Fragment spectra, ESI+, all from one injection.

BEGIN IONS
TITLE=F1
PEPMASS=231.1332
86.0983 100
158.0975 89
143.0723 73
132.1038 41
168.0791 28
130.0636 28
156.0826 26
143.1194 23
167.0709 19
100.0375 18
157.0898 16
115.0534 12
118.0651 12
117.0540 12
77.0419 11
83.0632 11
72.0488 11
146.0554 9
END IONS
Fragments with one fitting formula: 117.0540 C5H9O3+. RT = 346 s

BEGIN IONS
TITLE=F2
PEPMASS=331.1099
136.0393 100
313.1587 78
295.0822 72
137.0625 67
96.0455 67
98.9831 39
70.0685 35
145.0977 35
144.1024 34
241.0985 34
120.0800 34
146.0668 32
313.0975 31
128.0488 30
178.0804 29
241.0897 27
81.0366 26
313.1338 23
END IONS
Fragments with one fitting formula: 96.0455 C5H6NO+. RT = 350 s

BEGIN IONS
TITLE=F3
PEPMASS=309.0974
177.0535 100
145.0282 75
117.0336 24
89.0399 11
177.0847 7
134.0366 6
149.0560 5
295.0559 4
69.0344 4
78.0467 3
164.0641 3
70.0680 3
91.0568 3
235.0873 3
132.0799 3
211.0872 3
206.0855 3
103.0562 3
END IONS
Tentative composition C15H17O7+. Possibly formed in the source. Estimated probability 0.78. RT = 351 s.
Peak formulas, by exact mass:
89.0399 C7H5+
117.0336 C8H5O+
145.0282 C9H5O2+

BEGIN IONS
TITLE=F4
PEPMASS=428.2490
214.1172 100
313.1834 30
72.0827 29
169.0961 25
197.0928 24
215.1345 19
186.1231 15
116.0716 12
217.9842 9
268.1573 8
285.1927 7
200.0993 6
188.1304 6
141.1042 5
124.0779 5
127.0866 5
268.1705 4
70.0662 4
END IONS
Ion C19H34N5O6+, likely [M+H]+ of C19H33N5O6; structure open. RT = 348 s

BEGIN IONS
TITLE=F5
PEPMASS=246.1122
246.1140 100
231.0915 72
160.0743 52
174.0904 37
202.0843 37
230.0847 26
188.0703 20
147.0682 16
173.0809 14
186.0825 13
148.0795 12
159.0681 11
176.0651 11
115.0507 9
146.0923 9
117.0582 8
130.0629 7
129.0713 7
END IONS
Ion formula C14H16NO3+; adduct and structure open. RT = 345 s

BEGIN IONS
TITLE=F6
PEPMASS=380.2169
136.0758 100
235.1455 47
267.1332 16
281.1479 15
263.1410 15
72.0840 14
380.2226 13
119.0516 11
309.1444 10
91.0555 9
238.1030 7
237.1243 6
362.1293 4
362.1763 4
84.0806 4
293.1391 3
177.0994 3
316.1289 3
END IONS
[M+H]+ of C19H29N3O5; a weak lead is Tyr-Val-Val, CC(C)C(NC(=O)C(NC(=O)C(N)Cc1ccc(O)cc1)C(C)C)C(=O)O or something close to it. Estimated probability 0.51. RT = 348 s.
Peak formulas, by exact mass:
91.0555 C7H7+
136.0758 C8H10NO+
235.1455 C13H19N2O2+
237.1243 C12H17N2O3+
263.1410 C14H19N2O3+
267.1332 C13H19N2O4+
309.1444 C15H21N2O5+
380.2226 precursor
Candidates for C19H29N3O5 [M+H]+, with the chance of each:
Tyr-Val-Val, CC(C)C(NC(=O)C(NC(=O)C(N)Cc1ccc(O)cc1)C(C)C)C(=O)O: 0.24
not listed: 0.76

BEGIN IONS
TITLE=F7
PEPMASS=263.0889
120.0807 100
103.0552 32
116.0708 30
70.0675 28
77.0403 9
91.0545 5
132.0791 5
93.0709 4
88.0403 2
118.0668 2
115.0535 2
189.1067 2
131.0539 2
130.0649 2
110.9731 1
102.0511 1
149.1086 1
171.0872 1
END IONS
Fragments with one fitting formula: 120.0807 C8H10N+, 116.0708 C5H10NO2+, 103.0552 C8H7+, 91.0545 C7H7+. RT = 350 s

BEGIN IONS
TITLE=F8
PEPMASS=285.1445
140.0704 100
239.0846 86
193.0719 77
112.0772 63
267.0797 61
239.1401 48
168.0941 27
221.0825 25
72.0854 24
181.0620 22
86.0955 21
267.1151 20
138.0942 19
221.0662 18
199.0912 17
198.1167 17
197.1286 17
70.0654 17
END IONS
Mass differences fit CH2O2 to 239.1401. Fragments with one fitting formula: 86.0955 C5H12N+, 70.0654 C4H8N+. RT = 345 s

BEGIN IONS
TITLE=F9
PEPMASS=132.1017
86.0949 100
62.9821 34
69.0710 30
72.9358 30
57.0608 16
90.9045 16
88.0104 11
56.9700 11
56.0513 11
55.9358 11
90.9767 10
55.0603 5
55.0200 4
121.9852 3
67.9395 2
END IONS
Ion formula C6H14NO2+; adduct and structure open. Much of the strong signal is not assigned to this ion. RT = 345 s

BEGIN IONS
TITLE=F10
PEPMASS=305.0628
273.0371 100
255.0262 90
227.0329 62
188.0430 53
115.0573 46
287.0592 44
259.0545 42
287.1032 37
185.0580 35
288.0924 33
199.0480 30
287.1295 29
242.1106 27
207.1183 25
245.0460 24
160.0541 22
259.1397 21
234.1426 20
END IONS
Mass differences fit CH4O to 273.0371. RT = 350 s

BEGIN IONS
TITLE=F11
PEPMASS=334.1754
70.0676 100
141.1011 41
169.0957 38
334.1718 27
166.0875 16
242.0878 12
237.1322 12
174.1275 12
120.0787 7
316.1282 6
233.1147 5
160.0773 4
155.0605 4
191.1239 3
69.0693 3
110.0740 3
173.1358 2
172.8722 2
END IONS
Ion formula C17H24N3O4+; adduct and structure open. Another ion of the same compound would help confirm this. RT = 347 s

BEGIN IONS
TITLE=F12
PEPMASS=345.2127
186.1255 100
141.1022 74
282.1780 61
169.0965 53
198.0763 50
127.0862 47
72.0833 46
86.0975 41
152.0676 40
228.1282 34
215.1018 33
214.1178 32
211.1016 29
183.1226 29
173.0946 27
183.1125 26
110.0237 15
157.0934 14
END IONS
Ion C15H29N4O5+, likely [M+H]+ of C15H28N4O5; structure open. A better scan would help confirm this. Estimated probability 0.92. RT = 348 s.
Peak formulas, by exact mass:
86.0975 C5H12N+
110.0237 C5H4NO2+
127.0862 C6H11N2O+
141.1022 C7H13N2O+
152.0676 C3H10N3O4+
169.0965 C8H13N2O2+
173.0946 C10H11N3+•
183.1125 C9H15N2O2+
198.0763 C9H12NO4+
214.1178 C9H16N3O3+
215.1018 C9H15N2O4+
Candidates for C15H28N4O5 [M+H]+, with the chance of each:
Asn-Val-Ile, CCC(C)C(NC(=O)C(NC(=O)C(N)CC(N)=O)C(C)C)C(=O)O: 0.10
Asn-Val-Leu, CC(C)CC(NC(=O)C(NC(=O)C(N)CC(N)=O)C(C)C)C(=O)O: 0.05
not listed: 0.85

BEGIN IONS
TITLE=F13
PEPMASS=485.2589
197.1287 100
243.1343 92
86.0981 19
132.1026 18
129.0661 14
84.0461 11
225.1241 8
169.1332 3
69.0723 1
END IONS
Tentative composition C22H37N4O8+. Class: Carboxylic acids and derivatives. Estimated probability 0.90. RT = 350 s.
Peak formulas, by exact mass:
129.0661 C5H9N2O2+
132.1026 C6H14NO2+
197.1287 C10H17N2O2+
225.1241 C11H17N2O3+
243.1343 C11H19N2O4+

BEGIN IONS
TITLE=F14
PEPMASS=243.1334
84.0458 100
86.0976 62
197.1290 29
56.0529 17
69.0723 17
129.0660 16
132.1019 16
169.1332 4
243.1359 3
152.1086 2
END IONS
Ion C11H19N2O4+, likely [M+H]+ of C11H18N2O4; structure open. RT = 349 s

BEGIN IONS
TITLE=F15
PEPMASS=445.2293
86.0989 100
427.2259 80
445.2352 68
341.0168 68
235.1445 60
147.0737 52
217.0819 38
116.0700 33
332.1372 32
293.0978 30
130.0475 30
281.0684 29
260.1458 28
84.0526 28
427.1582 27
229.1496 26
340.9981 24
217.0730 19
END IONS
Tentative composition C19H33N4O8+. This spectrum alone may not be enough to confirm it. RT = 346 s

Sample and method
Source given for the study: vinegar
MS platform: Agilent 5977B,  TripleTOF5600
Material: commercial vinegar
Dataset: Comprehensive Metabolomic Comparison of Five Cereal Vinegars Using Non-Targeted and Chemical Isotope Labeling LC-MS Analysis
Keywords: GC-MS, LC-MS
